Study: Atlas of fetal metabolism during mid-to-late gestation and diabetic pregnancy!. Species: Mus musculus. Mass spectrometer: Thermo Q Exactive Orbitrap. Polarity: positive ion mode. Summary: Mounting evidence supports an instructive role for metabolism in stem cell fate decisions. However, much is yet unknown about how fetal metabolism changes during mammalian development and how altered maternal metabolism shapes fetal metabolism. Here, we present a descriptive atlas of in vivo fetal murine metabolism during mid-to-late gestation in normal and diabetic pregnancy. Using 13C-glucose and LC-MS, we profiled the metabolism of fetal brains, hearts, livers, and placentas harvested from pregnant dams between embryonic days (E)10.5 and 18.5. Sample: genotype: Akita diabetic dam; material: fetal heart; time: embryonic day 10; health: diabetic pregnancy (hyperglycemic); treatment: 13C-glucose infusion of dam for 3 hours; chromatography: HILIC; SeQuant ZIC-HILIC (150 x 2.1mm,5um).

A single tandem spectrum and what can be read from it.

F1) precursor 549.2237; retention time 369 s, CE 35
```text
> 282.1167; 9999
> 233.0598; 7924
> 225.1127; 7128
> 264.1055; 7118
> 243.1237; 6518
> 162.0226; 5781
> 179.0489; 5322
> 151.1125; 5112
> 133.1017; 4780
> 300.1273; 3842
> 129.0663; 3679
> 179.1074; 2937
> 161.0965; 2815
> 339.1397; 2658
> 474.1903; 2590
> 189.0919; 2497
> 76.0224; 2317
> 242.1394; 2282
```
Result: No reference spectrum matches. No formula scored well. Low-mass fragments fit 151.1125 C10H15O+, 133.1017 C10H13+, 129.0663 C5H9N2O2+.
